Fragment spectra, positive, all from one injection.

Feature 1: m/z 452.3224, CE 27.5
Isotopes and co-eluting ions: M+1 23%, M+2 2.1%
57.071 15 C4H9+ (*CCCC)
66.065 16
66.067 30
73.066 7 C4H9O+ (*OCCCC)
89.060 100 C4H9O2+
97.005 8
97.009 7
101.097 13 C6H13O+ (*CCOCCCC)
107.071 14 C4H11O3+
111.044 7 C6H7O2+
133.086 60 C6H13O3+
145.123 68 C8H17O2+ (*CCOCCOCCCC)
149.023 8 C8H5O3+
149.118 11 C7H17O3+
151.097 7 C6H15O4+
155.071 63 C8H11O3+
157.086 15 C8H13O3+
163.133 79 C8H19O3+ (*OCCOCCOCCCC)
173.082 10 C8H13O4+
177.113 8 C8H17O4+
180.895 4
209.081 4 C11H13O4+
217.107 37 C10H17O5+
239.149 24 C10H23O6+
255.159 21
257.154 4
261.133 6
317.197 27
ID: Likely Bis[2-(2-butoxyethoxy)ethyl] hexandioate, CCCCOCCOCCOC(=O)CCCCC(=O)OCCOCCOCCCC (C22H42O8, [M+NH4]+). tR 532 s.
Possible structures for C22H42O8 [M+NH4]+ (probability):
Bis[2-(2-butoxyethoxy)ethyl] hexandioate, CCCCOCCOCCOC(=O)CCCCC(=O)OCCOCCOCCCC: 0.71
not listed: 0.29

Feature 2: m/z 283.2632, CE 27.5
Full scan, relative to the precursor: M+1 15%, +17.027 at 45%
57.071 10 C4H9+
67.055 10 C5H7+
69.071 22 C5H9+
71.050 8 C4H7O+
71.086 8 C5H11+
79.055 8 C6H7+
81.071 39 C6H9+
83.086 29 C6H11+
89.060 27
93.070 11 C7H9+
95.086 47 C7H11+
97.008 14
97.065 10 C6H9O+
97.102 18 C7H13+
107.086 8 C8H11+
109.102 39 C8H13+
111.117 8 C8H15+
121.102 17 C9H13+
123.117 16 C9H15+
133.086 11
135.117 13 C10H15+
147.998 11
149.133 13 C11H17+
163.148 9
164.921 21
171.024 10
247.242 8 C18H31+ (2 H2O lost)
283.264 100 C18H35O2+ (precursor)
ID: C18H35O2+; most likely C18H34O2 as [M+H]+. No structure assigned. tR 530 s.

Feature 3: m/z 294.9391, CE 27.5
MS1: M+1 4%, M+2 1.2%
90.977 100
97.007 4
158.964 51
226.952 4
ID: Likely inorganic or metal-containing ion. tR 532 s.

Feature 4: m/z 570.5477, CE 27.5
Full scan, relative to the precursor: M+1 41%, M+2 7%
57.071 64 C4H9+
67.055 35 C5H7+
69.071 41 C5H9+
71.086 70 C5H11+
81.071 67 C6H9+
83.086 34 C6H11+
85.102 43 C6H13+
89.060 21
93.070 10 C7H9+
95.086 83 C7H11+
96.092 8
97.007 14
97.099 7
97.102 28 C7H13+
107.086 10 C8H11+
109.102 44 C8H13+
111.117 20 C8H15+
121.102 31 C9H13+
123.117 20 C9H15+
125.133 7 C9H17+
133.086 26
135.117 27 C10H15+
137.133 7 C10H17+
149.133 15 C11H17+
225.221 17 C15H29O+
254.287 9
272.297 23
570.548 100 C35H72NO4+ (precursor)
ID: Tentative composition C35H72NO4+. The call may need more than this one scan. tR 532 s.

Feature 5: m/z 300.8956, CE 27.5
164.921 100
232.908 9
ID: Likely inorganic or metal-containing ion. The spectrum may be mixed. tR 536 s.

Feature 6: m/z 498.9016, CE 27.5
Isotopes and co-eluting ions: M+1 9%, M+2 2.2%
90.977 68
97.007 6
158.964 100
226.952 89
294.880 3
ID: Likely salt cluster ion: C7H3O10F6Na6+. tR 529 s.

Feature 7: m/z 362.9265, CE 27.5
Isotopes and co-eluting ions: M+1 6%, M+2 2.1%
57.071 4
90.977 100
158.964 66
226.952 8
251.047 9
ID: Likely salt cluster ion: C5H5O10Na6+. tR 537 s.

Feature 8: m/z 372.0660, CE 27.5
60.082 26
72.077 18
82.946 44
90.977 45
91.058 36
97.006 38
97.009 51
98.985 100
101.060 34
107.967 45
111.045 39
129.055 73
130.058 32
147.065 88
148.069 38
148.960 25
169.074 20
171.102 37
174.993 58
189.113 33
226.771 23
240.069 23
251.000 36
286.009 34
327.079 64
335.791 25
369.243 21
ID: Small ions: 171.102 C9H15O3+, 147.065 C6H11O4+, 129.055 C6H9O3+, 111.045 C6H7O2+, 101.060 C5H9O2+. The spectrum may be mixed. tR 530 s.

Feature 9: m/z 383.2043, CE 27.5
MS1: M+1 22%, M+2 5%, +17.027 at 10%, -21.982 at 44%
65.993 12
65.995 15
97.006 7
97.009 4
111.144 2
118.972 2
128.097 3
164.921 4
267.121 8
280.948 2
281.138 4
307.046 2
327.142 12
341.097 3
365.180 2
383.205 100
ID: Ion formula C18H32NaO7+; adduct and structure open. A better scan would help confirm this. tR 533 s.

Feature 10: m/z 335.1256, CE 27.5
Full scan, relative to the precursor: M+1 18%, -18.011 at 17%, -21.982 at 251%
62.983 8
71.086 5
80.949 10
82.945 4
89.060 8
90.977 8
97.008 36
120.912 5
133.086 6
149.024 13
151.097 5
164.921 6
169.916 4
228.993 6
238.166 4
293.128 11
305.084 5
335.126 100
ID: Likely calcium adduct ion: CaC12H25NO7+. tR 537 s.

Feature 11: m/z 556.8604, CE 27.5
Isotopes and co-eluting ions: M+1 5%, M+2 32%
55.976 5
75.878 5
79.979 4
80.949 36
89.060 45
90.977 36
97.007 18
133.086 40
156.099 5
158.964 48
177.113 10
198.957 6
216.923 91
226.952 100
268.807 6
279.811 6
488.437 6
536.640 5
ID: Likely inorganic or metal-containing ion. tR 533 s.

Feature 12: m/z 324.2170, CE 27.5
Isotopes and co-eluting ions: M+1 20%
50.001 6
57.071 21 C4H9+
59.050 15 C3H7O+
66.046 60
66.048 16
71.988 7
89.060 10
97.008 24
101.060 9 C5H9O2+
120.004 11
149.024 100 C8H5O3+
179.914 8
191.071 10
209.081 12 C11H13O4+
218.776 6
242.817 7
ID: C18H30NO4+; most likely C18H26O4 as [M+NH4]+. No structure assigned. tR 529 s.
Possible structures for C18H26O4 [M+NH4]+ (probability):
2-O-heptyl 1-O-propyl benzene-1,2-dicarboxylate, CCCCCCCOC(=O)c1ccccc1C(=O)OCCC: 0.16
CCCOC(=O)c1ccccc1C(=O)OC(C(C)C)C(C)C: 0.06
4-O-heptyl 1-O-propyl benzene-1,4-dicarboxylate, CCCCCCCOC(=O)c1ccc(C(=O)OCCC)cc1: 0.05
3-O-heptyl 1-O-propyl benzene-1,3-dicarboxylate, CCCCCCCOC(=O)c1cccc(C(=O)OCCC)c1: 0.03
not listed: 0.70

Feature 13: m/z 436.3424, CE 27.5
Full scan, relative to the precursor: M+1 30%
57.071 19 C4H9+
71.086 31 C5H11+
96.922 3
97.008 4
113.133 4 C8H17+
149.024 100 C8H5O3+
164.921 14
167.034 31 C8H7O4+
191.071 16 C11H11O3+
209.081 19 C11H13O4+
232.908 29
300.896 5
ID: [M+NH4]+ of C26H42O4; a weak lead is Diisononyl phthalate, CC(C)CCCCCCOC(=O)c1ccccc1C(=O)OCCCCCCC(C)C or something close to it. Likely class: Benzene and substituted derivatives. tR 529 s.
Possible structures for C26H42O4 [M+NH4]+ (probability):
Diisononyl phthalate, CC(C)CCCCCCOC(=O)c1ccccc1C(=O)OCCCCCCC(C)C: 0.27
3-O-pentadecyl 1-O-propyl benzene-1,3-dicarboxylate, CCCCCCCCCCCCCCCOC(=O)c1cccc(C(=O)OCCC)c1: 0.03
Dinonyl phthalate, CCCCCCCCCOC(=O)c1ccccc1C(=O)OCCCCCCCCC: 0.03
Octyl decyl phthalate, CCCCCCCCCCOC(=O)c1ccccc1C(=O)OCCCCCCCC: 0.03
not listed: 0.64

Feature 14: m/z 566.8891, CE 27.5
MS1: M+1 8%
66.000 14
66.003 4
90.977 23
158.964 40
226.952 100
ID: Likely inorganic or metal-containing ion. tR 530 s.

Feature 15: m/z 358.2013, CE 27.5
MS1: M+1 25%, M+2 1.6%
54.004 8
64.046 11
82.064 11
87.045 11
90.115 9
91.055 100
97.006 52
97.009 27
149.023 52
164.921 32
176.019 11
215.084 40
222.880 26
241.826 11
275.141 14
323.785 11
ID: Small ions: 149.023 C8H5O3+, 91.055 C7H7+, 87.045 C4H7O2+. Often a marker: 149.023 (phthalate), 91.055 (benzyl or tropylium); isomers are possible. tR 529 s.

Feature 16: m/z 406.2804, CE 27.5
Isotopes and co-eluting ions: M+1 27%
62.044 7
66.010 100 C4H2O+•
97.006 26
97.065 10 C6H9O+
129.019 20 C5H5O4+
167.172 9
185.081 31 C9H13O4+
360.324 21
ID: Tentative composition C20H40NO7+. The call may need more than this one scan. tR 530 s.
Possible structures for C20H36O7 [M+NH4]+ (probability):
CCCCCCOC(=O)C(O)(CC(=O)OCCCC)CC(=O)OCCCC: 0.13
CCCCCCOC(=O)CC(O)(CC(=O)OCCCC)C(=O)OCCCC (in silico): 0.07
not listed: 0.80

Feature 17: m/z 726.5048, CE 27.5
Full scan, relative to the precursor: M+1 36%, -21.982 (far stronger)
66.003 19
86.097 31 C5H12N+
95.086 3
97.006 6
146.982 100 C2H5NaO4P+
207.040 6 C5H13NaO5P+
521.457 24 C33H61O4+
543.440 42 C33H60NaO4+
667.433 15 C35H65NaO8P+ (C3H9N lost)
726.510 3 C38H74NNaO8P+ (precursor)
ID: C38H74NNaO8P+; most likely C38H74NO8P as [M+Na]+. No structure assigned. Likely class: Glycerophospholipids. tR 530 s.

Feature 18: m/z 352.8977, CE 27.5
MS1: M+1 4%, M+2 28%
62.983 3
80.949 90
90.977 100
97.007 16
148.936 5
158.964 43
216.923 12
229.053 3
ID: Likely inorganic or metal-containing ion. tR 533 s.

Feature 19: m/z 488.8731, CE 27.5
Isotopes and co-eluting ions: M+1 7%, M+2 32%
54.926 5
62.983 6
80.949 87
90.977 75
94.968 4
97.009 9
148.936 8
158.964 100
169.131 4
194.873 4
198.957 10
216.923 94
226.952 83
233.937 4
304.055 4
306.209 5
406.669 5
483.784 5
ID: Likely inorganic or metal-containing ion. tR 534 s.

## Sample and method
Sample origin: Homo sapiens
Instrument: Thermo Q Exactive Orbitrap
Strain: TERT-hWA
Material: Adipocyte spheroids
Time: day 19
Treatment: adipogenic differentiation cocktail
Extract: ACN phase
Method: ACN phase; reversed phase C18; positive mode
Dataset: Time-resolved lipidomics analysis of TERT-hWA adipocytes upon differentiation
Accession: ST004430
